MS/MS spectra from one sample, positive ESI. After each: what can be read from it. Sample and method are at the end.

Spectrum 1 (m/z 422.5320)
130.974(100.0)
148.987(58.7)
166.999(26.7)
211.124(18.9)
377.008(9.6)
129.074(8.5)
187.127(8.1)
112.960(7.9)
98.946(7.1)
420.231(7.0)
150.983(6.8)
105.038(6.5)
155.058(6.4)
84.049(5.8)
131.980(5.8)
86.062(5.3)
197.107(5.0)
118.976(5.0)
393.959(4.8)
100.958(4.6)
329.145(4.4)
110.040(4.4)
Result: Likely inorganic or metal-containing ion. Estimated probability 0.80. Observed at 4.4 min.

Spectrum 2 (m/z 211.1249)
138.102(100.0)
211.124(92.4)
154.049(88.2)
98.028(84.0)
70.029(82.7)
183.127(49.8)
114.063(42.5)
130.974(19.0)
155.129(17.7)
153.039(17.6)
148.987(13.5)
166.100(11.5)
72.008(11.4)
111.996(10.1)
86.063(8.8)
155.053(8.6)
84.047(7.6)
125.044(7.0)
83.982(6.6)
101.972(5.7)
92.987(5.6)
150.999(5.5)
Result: No confident match or formula. Observed at 4.5 min.

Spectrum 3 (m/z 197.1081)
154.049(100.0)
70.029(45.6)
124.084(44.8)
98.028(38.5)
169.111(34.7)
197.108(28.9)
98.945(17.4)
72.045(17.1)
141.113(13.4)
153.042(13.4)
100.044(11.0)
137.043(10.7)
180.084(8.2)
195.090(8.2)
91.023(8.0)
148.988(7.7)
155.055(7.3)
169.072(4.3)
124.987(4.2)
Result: Unknown. Observed at 4.5 min.

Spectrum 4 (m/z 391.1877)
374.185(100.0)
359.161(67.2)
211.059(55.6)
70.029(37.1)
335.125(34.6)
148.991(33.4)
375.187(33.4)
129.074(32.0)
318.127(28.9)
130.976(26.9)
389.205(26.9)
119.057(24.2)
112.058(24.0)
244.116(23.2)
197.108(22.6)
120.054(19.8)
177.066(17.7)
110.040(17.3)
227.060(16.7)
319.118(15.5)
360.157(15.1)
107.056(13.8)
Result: Neutral losses: CH4O to 359.161, C4H8 to 335.125. By mass alone: 70.029 C3H4NO+. Observed at 4.5 min.

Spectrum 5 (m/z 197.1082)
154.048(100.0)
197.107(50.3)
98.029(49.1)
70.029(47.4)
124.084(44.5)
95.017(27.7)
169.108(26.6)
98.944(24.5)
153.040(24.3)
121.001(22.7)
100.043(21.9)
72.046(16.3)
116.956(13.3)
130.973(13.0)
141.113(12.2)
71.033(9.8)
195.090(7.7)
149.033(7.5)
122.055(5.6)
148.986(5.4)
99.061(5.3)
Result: Not annotated. Observed at 4.6 min.

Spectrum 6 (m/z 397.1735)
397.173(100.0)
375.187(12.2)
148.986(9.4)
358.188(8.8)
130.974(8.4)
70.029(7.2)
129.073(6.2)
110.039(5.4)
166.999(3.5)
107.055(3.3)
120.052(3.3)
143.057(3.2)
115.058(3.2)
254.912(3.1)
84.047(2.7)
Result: Best ion formula, uncertain: C20H26N2NaO5+. This scan alone may not settle the call. Observed at 4.6 min.

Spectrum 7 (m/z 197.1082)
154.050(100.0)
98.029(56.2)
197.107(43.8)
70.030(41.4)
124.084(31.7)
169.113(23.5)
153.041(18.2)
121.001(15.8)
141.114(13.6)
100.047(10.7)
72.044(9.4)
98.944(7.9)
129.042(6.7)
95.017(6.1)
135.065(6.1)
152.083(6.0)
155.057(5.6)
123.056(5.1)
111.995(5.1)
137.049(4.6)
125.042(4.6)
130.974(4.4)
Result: Neutral losses: CO to 169.113. Observed at 4.6 min.

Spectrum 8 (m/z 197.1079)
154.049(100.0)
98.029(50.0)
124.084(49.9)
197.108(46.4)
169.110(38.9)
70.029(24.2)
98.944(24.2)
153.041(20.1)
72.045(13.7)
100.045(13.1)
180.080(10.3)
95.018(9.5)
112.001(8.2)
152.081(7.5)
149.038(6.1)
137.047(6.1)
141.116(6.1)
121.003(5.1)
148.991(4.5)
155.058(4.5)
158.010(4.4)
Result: No confident match or formula. Observed at 4.7 min.

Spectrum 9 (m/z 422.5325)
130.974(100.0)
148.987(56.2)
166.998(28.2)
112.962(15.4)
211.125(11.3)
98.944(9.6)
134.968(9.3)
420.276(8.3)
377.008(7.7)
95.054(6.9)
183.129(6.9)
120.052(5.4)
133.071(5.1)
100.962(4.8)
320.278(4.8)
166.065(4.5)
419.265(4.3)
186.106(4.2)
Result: Likely inorganic or metal-containing ion. Estimated probability 0.80. Observed at 4.9 min.

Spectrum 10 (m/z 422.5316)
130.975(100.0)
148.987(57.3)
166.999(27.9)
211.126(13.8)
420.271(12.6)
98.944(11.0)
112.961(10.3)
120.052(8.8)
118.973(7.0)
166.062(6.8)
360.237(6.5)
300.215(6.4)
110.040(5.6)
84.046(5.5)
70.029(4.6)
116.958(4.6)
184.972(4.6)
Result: Likely inorganic or metal-containing ion. Estimated probability 0.80. Observed at 5.0 min.

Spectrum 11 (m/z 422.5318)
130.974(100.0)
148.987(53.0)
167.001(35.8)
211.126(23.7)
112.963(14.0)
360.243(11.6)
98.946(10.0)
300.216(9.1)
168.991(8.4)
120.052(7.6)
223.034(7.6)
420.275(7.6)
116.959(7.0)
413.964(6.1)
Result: Likely inorganic or metal-containing ion. Estimated probability 0.80. Observed at 5.0 min.

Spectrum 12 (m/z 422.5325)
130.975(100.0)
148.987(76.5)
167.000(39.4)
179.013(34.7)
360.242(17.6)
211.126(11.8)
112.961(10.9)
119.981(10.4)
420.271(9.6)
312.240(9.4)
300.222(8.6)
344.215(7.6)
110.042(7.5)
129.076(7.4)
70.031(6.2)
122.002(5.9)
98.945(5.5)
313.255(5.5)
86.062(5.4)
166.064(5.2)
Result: Likely inorganic or metal-containing ion. This scan alone may not settle the call. Estimated probability 0.78. Observed at 5.0 min.

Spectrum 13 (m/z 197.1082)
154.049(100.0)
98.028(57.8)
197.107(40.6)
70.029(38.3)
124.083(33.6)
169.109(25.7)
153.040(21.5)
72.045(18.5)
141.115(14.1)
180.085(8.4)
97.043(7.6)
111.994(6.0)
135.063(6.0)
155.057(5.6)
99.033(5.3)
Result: Unassigned. Observed at 5.3 min.

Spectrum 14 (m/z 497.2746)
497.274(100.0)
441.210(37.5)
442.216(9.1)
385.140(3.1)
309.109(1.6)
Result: Best ion formula, uncertain: C26H34N8NaO+. This scan alone may not settle the call. Observed at 5.6 min.

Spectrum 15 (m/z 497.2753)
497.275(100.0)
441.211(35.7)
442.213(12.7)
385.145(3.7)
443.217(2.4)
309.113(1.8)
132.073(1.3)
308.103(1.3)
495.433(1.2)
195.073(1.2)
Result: Best ion formula, uncertain: C26H34N8NaO+. This scan alone may not settle the call. Estimated probability 0.78. Observed at 5.7 min.

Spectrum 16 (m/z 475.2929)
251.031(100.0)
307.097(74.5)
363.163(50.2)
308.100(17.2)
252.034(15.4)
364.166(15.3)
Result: Best ion formula, uncertain: C26H35N8O+. This ion alone may not settle the call. Much of the strong signal is not assigned to this ion. Observed at 5.7 min.

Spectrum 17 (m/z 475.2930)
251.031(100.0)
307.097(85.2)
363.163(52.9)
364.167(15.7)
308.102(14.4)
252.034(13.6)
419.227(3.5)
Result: Best ion formula, uncertain: C26H35N8O+. This ion alone may not settle the call. Much of the strong signal is not assigned to this ion. Observed at 5.7 min.

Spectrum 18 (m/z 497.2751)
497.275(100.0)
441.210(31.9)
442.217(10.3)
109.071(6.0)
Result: Best ion formula, uncertain: C27H37N4O5+. This scan alone may not settle the call. Observed at 5.8 min.

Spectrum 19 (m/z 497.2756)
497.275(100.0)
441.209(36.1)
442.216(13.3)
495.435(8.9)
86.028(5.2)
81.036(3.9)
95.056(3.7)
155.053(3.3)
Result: Best ion formula, uncertain: C27H37N4O5+. This scan alone may not settle the call. Observed at 5.8 min.

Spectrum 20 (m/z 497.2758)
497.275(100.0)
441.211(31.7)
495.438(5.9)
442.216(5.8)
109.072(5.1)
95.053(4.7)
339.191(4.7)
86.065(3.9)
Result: Best ion formula, uncertain: C27H37N4O5+. This scan alone may not settle the call. Observed at 5.9 min.

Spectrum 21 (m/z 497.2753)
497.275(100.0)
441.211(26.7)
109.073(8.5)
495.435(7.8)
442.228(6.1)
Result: Best ion formula, uncertain: C27H37N4O5+. This scan alone may not settle the call. Observed at 5.9 min.

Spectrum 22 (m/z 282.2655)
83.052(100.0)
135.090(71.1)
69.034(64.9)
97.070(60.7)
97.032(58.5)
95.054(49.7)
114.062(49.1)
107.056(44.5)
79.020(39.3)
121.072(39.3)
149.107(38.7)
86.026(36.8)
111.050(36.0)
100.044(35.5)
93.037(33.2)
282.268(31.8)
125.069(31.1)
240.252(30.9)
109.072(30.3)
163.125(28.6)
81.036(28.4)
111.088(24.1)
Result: Unknown. Observed at 6.0 min.

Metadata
Species: Bacillus sp.
Instrument: impact HD
Extract: SPE HLB, 100% MeOH elution
Setting: human skin isolate
Medium: TSB
Material: culture extract of skin isolate
Project: Human Skin Microbiome Isolates
MassIVE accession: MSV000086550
